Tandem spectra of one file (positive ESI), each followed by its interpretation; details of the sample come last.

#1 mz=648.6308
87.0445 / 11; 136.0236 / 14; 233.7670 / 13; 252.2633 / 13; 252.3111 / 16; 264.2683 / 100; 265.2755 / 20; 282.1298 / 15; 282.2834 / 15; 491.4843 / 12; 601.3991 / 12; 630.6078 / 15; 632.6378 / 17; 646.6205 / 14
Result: Likely the lipid Cer 42:2;O2 (C42H81NO3, [M+H]+). RT 765 s.

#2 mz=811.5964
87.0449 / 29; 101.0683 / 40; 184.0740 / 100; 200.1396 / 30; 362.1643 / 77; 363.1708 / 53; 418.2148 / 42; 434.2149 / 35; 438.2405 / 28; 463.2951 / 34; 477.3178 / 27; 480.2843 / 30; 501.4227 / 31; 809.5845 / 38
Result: Best ion formula, uncertain: C45H84N2O8P+. RT 652 s.
Assigned peaks: m/z 184.0740 C5H15NO4P+; m/z 87.0449 C4H7O2+

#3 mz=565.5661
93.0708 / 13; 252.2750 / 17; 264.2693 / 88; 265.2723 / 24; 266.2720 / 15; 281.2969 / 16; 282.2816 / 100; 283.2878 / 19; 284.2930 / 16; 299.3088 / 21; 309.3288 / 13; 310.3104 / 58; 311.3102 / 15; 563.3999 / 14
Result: Likely formula C36H72N2O2 ([M+H]+, ion C36H73N2O2+). This scan alone may not settle the call. Confidence 0.74. RT 656 s.
Assigned peaks: m/z 310.3104 C20H40NO+; m/z 309.3288 C20H41N2+; m/z 284.2930 C18H38NO+; m/z 282.2816 C18H36NO+; m/z 281.2969 C18H37N2+; m/z 264.2693 C18H34N+; m/z 93.0708 C7H9+
Ranked candidates for C36H72N2O2 [M+H]+: N-[2-(hexadecanoylamino)ethyl]octadecanamide, CCCCCCCCCCCCCCCCCC(=O)NCCNC(=O)CCCCCCCCCCCCCCC 0.15; N-[4-(hexadecanoylamino)butyl]hexadecanamide, CCCCCCCCCCCCCCCC(=O)NCCCCNC(=O)CCCCCCCCCCCCCCC 0.08; none of these 0.77

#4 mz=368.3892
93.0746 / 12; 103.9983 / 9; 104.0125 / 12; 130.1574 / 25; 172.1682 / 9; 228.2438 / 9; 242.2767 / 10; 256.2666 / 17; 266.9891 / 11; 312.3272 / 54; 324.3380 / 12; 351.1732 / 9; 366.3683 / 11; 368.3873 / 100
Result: Best ion formula, uncertain: C24H50NO+. RT 662 s.

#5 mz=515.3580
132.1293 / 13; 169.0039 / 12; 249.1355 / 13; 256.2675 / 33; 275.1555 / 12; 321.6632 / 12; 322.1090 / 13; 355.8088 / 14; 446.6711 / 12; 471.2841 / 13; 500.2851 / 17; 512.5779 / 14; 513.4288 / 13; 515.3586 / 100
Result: Unassigned. RT 672 s.

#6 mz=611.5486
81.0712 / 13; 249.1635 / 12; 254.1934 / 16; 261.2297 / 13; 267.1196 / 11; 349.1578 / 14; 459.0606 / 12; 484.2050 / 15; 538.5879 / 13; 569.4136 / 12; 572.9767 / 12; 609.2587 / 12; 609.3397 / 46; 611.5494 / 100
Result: Best ion formula, uncertain: C38H72N2NaO2+. Another ion of the same compound would help confirm this. RT 723 s.

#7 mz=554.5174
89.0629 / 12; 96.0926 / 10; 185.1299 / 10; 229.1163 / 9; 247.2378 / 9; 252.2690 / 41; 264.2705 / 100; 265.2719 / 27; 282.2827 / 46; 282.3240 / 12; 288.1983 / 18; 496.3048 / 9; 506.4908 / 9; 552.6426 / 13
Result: Likely the lipid Cer 34:1;O3 (C34H67NO4, [M+H]+). Confidence 0.74. RT 709 s.
Assigned peaks: m/z 506.4908 C33H64NO2+ (loss of CH4O2); m/z 264.2705 C18H34N+; m/z 252.2690 C17H34N+

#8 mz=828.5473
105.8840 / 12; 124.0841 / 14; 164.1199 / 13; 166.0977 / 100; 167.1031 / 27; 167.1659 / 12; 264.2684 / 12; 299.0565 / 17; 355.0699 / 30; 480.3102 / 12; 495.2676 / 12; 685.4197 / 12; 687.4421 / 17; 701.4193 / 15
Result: Tentatively the lipid PC 40:8;O (C48H80NO9P, [M+H-H2O]+). This scan alone may not settle the call. Confidence 0.54. RT 780 s.
Assigned peaks: m/z 701.4193 C40H62O8P+; m/z 687.4421 C40H64O7P+; m/z 685.4197 C40H62O7P+; m/z 495.2676 C30H40O4P+; m/z 264.2684 C18H34N+

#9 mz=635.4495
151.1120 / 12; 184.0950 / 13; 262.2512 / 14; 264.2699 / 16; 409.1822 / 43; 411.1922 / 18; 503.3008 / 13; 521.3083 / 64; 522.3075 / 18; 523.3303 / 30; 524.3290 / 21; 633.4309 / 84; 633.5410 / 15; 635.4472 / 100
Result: No annotation. RT 622 s.

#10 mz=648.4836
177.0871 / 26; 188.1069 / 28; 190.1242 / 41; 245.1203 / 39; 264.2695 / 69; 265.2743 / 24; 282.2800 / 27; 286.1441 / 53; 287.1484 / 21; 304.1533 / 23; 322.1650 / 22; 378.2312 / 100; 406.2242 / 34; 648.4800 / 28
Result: Ranked ion formulas (unconfirmed): C35H70NO7S+, score 0.12. RT 652 s.

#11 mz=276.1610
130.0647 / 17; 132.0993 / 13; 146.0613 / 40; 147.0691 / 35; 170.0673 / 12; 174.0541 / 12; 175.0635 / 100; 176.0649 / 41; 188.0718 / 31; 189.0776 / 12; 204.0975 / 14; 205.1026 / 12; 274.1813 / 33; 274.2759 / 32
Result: Likely formula C16H21NO3 ([M+H]+, ion C16H22NO3+). Confidence 0.70. RT 658 s.
Assigned peaks: m/z 205.1026 C16H13+ (loss of H9NO3); m/z 188.0718 C11H10NO2+ (loss of C5H12O); m/z 174.0541 C10H8NO2+; m/z 146.0613 C9H8NO+; m/z 130.0647 C9H8N+

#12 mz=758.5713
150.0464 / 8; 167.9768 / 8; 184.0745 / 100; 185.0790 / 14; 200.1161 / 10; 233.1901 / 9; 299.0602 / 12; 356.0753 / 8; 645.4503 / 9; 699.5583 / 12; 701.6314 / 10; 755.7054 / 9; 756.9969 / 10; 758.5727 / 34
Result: Likely formula C42H80NO8P ([M+H]+, ion C42H81NO8P+). Likely class: Glycerophospholipids. Confidence 0.87. RT 751 s.
Assigned peaks: m/z 758.5727 C42H81NO8P+ precursor; m/z 645.4503 C35H66O8P+; m/z 233.1901 C16H25O+

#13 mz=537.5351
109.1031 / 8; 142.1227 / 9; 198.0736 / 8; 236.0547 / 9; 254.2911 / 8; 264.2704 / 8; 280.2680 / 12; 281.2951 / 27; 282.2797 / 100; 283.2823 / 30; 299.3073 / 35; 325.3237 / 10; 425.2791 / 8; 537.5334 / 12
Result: Best ion formula, uncertain: C34H69N2O2+. Confidence 0.57. RT 662 s.
Assigned peaks: m/z 537.5334 C34H69N2O2+ precursor; m/z 325.3237 C20H41N2O+; m/z 299.3073 C18H39N2O+; m/z 282.2797 C18H36NO+; m/z 281.2951 C18H37N2+; m/z 264.2704 C18H34N+; m/z 142.1227 C8H16NO+
Ranked candidates for C34H68N2O2 [M+H]+: N-[2-(hexadecanoylamino)ethyl]hexadecanamide, CCCCCCCCCCCCCCCC(=O)NCCNC(=O)CCCCCCCCCCCCCCC 0.29; 2-hexyl-N-[2-(2-hexyldecanoylamino)ethyl]decanamide, CCCCCCCCC(CCCCCC)C(=O)NCCNC(=O)C(CCCCCC)CCCCCCCC 0.04; none of these 0.67

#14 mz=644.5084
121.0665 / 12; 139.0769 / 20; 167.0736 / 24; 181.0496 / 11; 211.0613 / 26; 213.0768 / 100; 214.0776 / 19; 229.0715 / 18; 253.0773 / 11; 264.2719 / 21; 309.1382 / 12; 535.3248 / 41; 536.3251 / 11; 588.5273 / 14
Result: Likely the lipid HexCer 30:1;O2 (C36H69NO8, [M+H]+). This scan alone may not settle the call. Confidence 0.70. RT 666 s.
Assigned peaks: m/z 229.0715 C10H13O6+; m/z 213.0768 C10H13O5+; m/z 211.0613 C10H11O5+; m/z 181.0496 C9H9O4+

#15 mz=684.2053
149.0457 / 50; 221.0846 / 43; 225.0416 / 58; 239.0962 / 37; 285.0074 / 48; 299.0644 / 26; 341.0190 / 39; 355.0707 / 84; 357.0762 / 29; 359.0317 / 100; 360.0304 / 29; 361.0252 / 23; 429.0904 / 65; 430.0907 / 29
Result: Reads as siloxane background ion. Confidence 0.95. RT 671 s.

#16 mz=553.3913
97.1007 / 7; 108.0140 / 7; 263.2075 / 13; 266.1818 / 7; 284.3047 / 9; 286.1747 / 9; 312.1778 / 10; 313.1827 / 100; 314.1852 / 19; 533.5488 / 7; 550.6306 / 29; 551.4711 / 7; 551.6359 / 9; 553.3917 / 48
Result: Best ion formula, uncertain: C33H54NaO5+. This scan alone may not settle the call. RT 653 s.

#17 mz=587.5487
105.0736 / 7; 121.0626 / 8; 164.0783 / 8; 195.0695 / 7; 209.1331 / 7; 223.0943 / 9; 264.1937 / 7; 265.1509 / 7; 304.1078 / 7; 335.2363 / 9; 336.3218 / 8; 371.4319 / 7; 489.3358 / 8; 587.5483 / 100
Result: The ion is C36H72N2NaO2+. Another ion of the same compound would help confirm this. RT 624 s.

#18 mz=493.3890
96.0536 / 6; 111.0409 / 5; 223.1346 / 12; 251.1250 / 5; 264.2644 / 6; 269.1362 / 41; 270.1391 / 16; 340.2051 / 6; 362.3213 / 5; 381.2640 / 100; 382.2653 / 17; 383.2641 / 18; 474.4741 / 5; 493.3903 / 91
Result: Likely formula C28H54O5 ([M+Na]+, ion C28H54NaO5+). Confidence 0.78. RT 681 s.
Assigned peaks: m/z 493.3903 C28H54NaO5+ precursor; m/z 381.2640 C20H38NaO5+; m/z 251.1250 C12H20NaO4+; m/z 223.1346 C13H19O3+; m/z 111.0409 C4H8NaO2+
Ranked candidates for C28H54O5 [M+Na]+: 2-ethylhexyl 6-[6-(2-ethylhexoxy)-6-oxohexoxy]hexanoate, CCCCC(CC)COC(=O)CCCCCOCCCCCC(=O)OCC(CC)CCCC 0.21; CCCCC(CC)COC(=O)CC(OCC(CC)CCCC)C(=O)OCC(CC)CCCC (in silico) 0.03; none of these 0.76

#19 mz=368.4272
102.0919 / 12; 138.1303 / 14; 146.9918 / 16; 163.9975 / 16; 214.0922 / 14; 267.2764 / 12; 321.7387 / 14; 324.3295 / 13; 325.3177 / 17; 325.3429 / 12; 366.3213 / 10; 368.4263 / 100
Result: Best ion formula, uncertain: C25H54N+. This scan alone may not settle the call. Some main peaks are unassigned, so the spectrum may be mixed. RT 772 s.

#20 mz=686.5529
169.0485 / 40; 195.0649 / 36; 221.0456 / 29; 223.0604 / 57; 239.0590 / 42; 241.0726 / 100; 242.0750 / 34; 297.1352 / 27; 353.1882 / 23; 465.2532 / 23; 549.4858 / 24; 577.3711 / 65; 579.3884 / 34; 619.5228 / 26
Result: Best ion formula, uncertain: C39H76NO8+. This scan alone may not settle the call. RT 740 s.

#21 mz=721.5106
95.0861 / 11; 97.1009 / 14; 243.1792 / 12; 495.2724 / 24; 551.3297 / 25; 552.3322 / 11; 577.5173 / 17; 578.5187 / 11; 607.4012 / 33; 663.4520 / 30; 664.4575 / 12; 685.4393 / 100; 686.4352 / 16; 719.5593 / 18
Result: Fragments with one fitting formula: 97.1009 C7H13+, 95.0861 C7H11+. RT 772 s.

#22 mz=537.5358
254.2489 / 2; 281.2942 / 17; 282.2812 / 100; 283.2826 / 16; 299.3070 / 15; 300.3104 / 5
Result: Tentatively N-[2-(hexadecanoylamino)ethyl]hexadecanamide, CCCCCCCCCCCCCCCC(=O)NCCNC(=O)CCCCCCCCCCCCCCC or a related isomer (C34H68N2O2, [M+H]+). Likely class: Fatty Acyls. Confidence 0.68. RT 631 s.
Assigned peaks: m/z 299.3070 C18H39N2O+; m/z 282.2812 C18H36NO+; m/z 281.2942 C18H37N2+
Ranked candidates for C34H68N2O2 [M+H]+: N-[2-(hexadecanoylamino)ethyl]hexadecanamide, CCCCCCCCCCCCCCCC(=O)NCCNC(=O)CCCCCCCCCCCCCCC 0.68; none of these 0.32

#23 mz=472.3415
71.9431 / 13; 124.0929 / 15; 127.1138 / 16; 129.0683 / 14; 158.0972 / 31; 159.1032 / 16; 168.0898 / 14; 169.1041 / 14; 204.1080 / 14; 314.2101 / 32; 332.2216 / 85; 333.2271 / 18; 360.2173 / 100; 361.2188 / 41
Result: Fragments with one fitting formula: 158.0972 C11H12N+. RT 631 s.

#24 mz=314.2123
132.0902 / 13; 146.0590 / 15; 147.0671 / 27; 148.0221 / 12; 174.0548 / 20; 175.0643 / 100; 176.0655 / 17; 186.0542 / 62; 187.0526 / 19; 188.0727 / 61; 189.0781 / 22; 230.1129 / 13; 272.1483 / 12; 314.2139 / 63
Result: Likely formula C20H27NO2 ([M+H]+, ion C20H28NO2+). This scan alone may not settle the call. Confidence 0.75. RT 641 s.
Assigned peaks: m/z 314.2139 C20H28NO2+ precursor; m/z 186.0542 C11H8NO2+; m/z 174.0548 C10H8NO2+; m/z 146.0590 C9H8NO+
Ranked candidates for C20H27NO2 [M+H]+: 1-hydroxy-2-[(Z)-undec-4-enyl]quinolin-4-one, CCCCCCC=CCCCc1cc(=O)c2ccccc2n1O 0.11; none of these 0.89

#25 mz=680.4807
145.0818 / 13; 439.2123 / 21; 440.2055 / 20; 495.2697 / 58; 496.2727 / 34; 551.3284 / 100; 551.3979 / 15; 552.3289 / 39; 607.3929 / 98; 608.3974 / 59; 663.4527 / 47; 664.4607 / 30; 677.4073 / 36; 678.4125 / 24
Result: Likely Tris(2,4-di-tert-butylphenyl)phosphate, CC(C)(C)c1ccc(OP(=O)(Oc2ccc(C(C)(C)C)cc2C(C)(C)C)Oc2ccc(C(C)(C)C)cc2C(C)(C)C)c(C(C)(C)C)c1 (C42H63O4P, [M+NH4]+). Likely class: Organic phosphoric acids and derivatives. Confidence 0.75. RT 770 s.
Assigned peaks: m/z 663.4527 C42H64O4P+ (loss of NH3); m/z 607.3929 C38H56O4P+ (loss of C4H11N); m/z 551.3284 C34H48O4P+; m/z 495.2697 C30H40O4P+
Ranked candidates for C42H63O4P [M+NH4]+: Tris(2,4-di-tert-butylphenyl)phosphate, CC(C)(C)c1ccc(OP(=O)(Oc2ccc(C(C)(C)C)cc2C(C)(C)C)Oc2ccc(C(C)(C)C)cc2C(C)(C)C)c(C(C)(C)C)c1 0.75; none of these 0.25

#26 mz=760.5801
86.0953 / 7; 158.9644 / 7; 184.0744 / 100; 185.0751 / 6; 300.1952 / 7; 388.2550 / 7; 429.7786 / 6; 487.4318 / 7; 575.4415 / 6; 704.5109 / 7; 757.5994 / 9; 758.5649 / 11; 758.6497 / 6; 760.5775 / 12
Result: Likely the lipid PC 34:1 (C42H82NO8P, [M+H]+). Confidence 0.74. RT 763 s.
Assigned peaks: m/z 760.5775 C42H83NO8P+ precursor; m/z 575.4415 C32H64O6P+; m/z 86.0953 C5H12N+

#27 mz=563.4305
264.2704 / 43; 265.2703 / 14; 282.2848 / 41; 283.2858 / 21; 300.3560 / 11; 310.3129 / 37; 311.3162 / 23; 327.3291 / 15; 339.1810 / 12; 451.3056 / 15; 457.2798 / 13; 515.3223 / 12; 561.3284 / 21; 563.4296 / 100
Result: Best ion formula, uncertain: C29H59N2O8+. This scan alone may not settle the call. RT 684 s.

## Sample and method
Source given for the study: Homo sapiens
Mass spectrometer: maXis
Preparation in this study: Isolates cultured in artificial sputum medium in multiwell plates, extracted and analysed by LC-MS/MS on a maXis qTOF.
Medium: artificial sputum medium
Material: culture
Study: CF Strains ASM Media
Repository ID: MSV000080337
